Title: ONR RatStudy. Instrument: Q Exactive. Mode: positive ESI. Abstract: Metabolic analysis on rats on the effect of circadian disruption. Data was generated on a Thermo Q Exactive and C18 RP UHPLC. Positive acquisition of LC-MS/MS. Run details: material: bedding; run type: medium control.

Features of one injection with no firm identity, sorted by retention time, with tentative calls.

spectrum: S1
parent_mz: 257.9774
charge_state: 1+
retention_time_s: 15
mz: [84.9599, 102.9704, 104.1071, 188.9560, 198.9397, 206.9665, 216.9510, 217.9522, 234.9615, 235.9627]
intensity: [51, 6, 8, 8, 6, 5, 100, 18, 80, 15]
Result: Likely inorganic or metal-containing ion. Confidence 0.80.

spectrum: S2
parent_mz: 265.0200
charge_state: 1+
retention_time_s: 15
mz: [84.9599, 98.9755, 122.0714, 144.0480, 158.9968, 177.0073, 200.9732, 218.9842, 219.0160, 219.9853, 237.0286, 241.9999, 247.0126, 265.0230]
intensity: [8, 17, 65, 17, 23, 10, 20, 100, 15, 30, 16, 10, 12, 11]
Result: Likely inorganic or metal-containing ion. A better scan would help confirm this. Confidence 0.77.

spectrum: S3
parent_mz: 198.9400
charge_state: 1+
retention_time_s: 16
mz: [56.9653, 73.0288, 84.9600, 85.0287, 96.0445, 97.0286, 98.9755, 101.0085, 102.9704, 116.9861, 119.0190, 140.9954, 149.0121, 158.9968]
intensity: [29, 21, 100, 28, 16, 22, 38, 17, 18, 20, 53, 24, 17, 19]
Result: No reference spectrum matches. Formula: undetermined.

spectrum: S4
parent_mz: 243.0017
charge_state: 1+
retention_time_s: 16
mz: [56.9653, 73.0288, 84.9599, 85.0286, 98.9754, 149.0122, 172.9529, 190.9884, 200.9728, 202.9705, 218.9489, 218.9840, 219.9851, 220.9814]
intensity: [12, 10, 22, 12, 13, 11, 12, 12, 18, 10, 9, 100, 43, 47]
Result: Likely inorganic or metal-containing ion. Confidence 0.80.

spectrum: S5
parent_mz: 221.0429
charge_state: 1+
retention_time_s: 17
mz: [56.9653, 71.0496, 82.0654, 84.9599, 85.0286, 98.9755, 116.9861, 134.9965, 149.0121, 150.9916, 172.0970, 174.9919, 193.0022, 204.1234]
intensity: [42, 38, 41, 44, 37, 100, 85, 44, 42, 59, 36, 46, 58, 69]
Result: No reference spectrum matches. Formula: undetermined. Small ions: 85.0286 C4H5O2+, 71.0496 C4H7O+.

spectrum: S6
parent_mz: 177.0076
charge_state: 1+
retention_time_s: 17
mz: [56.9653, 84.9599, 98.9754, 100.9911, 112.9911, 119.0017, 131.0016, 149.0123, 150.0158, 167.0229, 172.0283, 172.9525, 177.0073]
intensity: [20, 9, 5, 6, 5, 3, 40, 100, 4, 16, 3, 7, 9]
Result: Reads as calcium adduct ion (CaC4H9O5+). Confidence 0.97.

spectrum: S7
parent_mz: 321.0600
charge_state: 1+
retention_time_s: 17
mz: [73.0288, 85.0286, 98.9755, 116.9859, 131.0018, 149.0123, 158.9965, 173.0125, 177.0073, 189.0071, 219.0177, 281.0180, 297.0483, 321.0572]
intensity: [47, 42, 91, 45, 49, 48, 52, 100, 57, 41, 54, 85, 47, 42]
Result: Likely metal adduct ion. Confidence 0.59.

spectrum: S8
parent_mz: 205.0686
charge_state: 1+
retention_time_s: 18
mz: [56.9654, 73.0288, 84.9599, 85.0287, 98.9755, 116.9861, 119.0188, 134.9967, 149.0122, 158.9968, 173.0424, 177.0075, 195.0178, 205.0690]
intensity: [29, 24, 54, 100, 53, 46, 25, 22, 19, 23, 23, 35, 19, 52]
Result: Tentative composition C6H14NaO6+. This ion alone may not settle the call. Much of the strong signal is not assigned to this ion.

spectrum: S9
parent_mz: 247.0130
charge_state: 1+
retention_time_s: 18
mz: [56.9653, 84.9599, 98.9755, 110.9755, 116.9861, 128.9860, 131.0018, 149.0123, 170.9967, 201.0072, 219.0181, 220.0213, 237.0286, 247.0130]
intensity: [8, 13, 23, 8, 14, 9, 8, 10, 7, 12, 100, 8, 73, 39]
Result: Reads as calcium adduct ion (CaC7H11O7+). Confidence 0.86.

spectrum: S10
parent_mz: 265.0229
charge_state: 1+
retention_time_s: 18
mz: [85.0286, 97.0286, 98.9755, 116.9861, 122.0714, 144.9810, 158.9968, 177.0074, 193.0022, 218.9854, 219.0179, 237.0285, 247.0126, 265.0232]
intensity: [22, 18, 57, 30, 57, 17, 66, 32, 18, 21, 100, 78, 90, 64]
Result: Reads as calcium adduct ion (CaC7H13O8+). Confidence 0.67.

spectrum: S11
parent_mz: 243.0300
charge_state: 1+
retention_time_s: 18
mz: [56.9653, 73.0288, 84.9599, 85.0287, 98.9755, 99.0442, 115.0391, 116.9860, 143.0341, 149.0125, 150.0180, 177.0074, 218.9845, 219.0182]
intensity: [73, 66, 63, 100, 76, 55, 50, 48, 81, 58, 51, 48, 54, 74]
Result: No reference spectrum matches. Formula: undetermined. Small ions: 85.0287 C4H5O2+, 73.0288 C3H5O2+.

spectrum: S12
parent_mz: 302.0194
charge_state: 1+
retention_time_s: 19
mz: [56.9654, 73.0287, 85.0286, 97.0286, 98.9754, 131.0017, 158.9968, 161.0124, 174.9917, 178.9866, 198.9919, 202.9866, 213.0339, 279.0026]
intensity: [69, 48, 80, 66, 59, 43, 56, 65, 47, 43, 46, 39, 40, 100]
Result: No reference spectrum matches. Formula: undetermined. Small ions: 85.0286 C4H5O2+, 73.0287 C3H5O2+.

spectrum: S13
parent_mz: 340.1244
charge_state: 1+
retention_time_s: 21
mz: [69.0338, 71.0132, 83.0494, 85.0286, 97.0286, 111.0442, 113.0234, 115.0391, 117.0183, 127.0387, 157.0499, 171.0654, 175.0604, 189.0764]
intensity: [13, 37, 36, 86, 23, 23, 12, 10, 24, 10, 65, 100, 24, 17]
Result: Likely formula C12H18O10 ([M+NH4]+, ion C12H22NO10+). Confidence 0.75.
Ranked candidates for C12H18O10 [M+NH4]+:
- Lepidimoic acid, CC1OC(O)C(OC2OC(C(=O)O)=CC(O)C2O)C(O)C1O 0.17
- CC(O)C(O)C(O)C(C=O)OC1OC(C(=O)O)=CC(O)C1O 0.03
- other 0.80
Fragment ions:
- 189.0764: C8H13O5+
- 175.0604: C7H11O5+
- 171.0654: C8H11O4+
- 157.0499: C7H9O4+
- 127.0387: C6H7O3+
- 117.0183: C4H5O4+
- 115.0391: C5H7O3+
- 113.0234: C5H5O3+
- 111.0442: C6H7O2+
- 97.0286: C5H5O2+
- 85.0286: C4H5O2+
- 83.0494: C5H7O+
- 71.0132: C3H3O2+
- 69.0338: C4H5O+

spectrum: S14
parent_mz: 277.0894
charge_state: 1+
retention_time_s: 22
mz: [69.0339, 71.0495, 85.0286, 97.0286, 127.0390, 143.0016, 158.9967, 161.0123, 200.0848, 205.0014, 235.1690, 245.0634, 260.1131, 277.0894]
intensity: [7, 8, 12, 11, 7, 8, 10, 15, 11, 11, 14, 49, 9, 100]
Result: Likely formula C9H18O8 ([M+Na]+, ion C9H18NaO8+).

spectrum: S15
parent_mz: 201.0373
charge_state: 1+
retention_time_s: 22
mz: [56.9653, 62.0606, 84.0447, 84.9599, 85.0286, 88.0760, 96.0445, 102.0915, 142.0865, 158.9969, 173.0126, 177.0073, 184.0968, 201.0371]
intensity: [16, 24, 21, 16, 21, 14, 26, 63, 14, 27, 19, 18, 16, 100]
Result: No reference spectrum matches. Formula: undetermined. Small ions: 85.0286 C4H5O2+.

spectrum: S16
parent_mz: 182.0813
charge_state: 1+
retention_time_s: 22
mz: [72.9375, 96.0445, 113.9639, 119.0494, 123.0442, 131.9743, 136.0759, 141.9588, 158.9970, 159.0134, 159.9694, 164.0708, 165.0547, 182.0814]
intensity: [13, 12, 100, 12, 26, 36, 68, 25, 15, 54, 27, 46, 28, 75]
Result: The ion is C9H12NO3+.

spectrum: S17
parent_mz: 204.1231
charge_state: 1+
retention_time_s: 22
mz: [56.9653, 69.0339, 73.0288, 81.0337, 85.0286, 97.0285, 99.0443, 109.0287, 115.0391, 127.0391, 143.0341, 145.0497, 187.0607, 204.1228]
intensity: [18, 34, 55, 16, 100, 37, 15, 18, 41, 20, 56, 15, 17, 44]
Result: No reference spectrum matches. Formula: undetermined. Precursor loses C3H9N to 145.0497. Small ions: 115.0391 C5H7O3+, 85.0286 C4H5O2+, 73.0288 C3H5O2+, 69.0339 C4H5O+.

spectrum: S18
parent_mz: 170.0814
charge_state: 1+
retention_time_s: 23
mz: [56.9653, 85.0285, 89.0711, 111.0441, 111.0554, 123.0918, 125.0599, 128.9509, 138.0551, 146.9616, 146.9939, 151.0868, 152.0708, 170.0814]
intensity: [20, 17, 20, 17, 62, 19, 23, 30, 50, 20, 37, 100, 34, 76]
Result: Likely formula C8H11NO3 ([M+H]+, ion C8H12NO3+). Confidence 0.76.
Ranked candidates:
- 6-hydroxydopamine, NCCc1cc(O)c(O)cc1O as [M+H]+ 0.07
- 4-methoxy-5-methylcyclohexa-3,5-diene-1,2-dione, COC1=CC(=O)C(=O)C=C1C as [M+NH4]+ 0.03
- other 0.90
Fragment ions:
- 170.0814: C8H12NO3+ (precursor)
- 152.0708: C8H10NO2+
- 138.0551: C7H8NO2+
- 125.0599: C7H9O2+
- 111.0441: C6H7O2+
- 85.0285: C4H5O2+

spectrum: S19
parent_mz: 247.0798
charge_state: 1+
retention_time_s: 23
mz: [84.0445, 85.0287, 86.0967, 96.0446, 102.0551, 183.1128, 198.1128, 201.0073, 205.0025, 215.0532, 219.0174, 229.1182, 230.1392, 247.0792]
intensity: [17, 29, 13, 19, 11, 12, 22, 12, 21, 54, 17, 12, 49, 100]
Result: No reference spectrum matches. Formula: undetermined. Precursor loses CH4O to 215.0532. Small ions: 102.0551 C4H8NO2+, 85.0287 C4H5O2+, 84.0445 C4H6NO+. Commonly read as 84.0445 (glutamate or glutamine fragment), though other structures fit.

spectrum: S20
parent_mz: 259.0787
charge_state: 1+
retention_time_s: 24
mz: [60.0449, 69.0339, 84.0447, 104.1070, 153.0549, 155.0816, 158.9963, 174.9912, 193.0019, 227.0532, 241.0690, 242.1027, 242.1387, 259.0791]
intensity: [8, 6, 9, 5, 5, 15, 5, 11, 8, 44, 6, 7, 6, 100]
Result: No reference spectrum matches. Formula: undetermined. Precursor loses H2O to 241.0690, CH4O to 227.0532. Small ions: 84.0447 C4H6NO+, 69.0339 C4H5O+. Commonly read as 84.0447 (glutamate or glutamine fragment), though other structures fit.

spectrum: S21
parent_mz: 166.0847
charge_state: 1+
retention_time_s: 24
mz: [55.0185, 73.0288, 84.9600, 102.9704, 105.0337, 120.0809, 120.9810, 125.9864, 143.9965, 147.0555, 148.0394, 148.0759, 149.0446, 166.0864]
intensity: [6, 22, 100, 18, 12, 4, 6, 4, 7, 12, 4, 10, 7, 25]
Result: The ion is C9H12NO2+. Much of the strong signal is not assigned to this ion.

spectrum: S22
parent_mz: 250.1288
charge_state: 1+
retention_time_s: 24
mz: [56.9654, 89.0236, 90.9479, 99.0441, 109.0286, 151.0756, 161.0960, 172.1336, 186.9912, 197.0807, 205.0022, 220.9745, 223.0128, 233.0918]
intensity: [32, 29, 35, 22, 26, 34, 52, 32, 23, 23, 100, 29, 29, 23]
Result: The ion is C10H20NO6+. A better scan would help confirm this.

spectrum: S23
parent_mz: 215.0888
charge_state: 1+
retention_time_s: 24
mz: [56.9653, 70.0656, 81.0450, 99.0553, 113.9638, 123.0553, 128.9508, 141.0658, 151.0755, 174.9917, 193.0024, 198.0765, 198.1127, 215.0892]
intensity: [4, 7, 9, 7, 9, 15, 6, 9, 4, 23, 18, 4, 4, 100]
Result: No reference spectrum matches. Formula: undetermined. Small ions: 141.0658 C6H9N2O2+, 99.0553 C4H7N2O+, 81.0450 C4H5N2+, 70.0656 C4H8N+. Commonly read as 70.0656 (proline immonium), though other structures fit.

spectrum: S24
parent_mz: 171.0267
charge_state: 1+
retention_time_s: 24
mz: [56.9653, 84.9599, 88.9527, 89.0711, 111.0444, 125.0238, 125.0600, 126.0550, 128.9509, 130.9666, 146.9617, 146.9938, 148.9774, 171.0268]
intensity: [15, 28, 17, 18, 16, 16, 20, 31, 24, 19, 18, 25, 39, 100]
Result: Tentative composition C5H8NaO5+. This spectrum alone may not be enough to confirm it. Much of the strong signal is not assigned to this ion.

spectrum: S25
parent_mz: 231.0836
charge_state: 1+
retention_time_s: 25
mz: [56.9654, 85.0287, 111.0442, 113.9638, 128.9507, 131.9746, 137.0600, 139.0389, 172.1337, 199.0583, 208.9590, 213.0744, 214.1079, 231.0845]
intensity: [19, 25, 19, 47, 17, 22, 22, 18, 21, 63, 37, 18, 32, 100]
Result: Tentative composition C8H16NaO6+. This spectrum alone may not be enough to confirm it.

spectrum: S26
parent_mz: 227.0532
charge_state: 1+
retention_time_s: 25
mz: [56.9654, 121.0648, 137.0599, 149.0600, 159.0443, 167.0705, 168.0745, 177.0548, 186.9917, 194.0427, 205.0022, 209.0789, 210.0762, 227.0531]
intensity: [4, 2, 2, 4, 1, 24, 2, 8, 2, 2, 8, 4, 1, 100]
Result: Tentative composition C8H12NaO6+. This ion alone may not settle the call.

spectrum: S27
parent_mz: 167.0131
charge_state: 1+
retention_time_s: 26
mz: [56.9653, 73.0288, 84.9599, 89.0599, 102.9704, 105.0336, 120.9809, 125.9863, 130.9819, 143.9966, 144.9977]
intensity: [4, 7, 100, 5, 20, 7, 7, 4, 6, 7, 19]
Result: Likely inorganic or metal-containing ion. Confidence 0.80.

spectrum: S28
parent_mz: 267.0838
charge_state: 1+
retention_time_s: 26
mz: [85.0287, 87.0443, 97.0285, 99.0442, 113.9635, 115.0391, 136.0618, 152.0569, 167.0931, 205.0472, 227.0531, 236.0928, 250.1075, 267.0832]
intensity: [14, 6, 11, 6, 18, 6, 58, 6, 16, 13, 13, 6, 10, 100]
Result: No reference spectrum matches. Formula: undetermined. Small ions: 115.0391 C5H7O3+, 87.0443 C4H7O2+, 85.0287 C4H5O2+.

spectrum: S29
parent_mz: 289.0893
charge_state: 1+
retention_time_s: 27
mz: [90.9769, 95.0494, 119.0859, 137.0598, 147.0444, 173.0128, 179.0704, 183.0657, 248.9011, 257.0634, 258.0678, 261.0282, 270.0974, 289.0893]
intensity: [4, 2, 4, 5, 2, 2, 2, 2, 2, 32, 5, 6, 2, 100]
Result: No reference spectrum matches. Formula: undetermined. Precursor loses CH4O to 257.0634. Small ions: 119.0859 C9H11+.
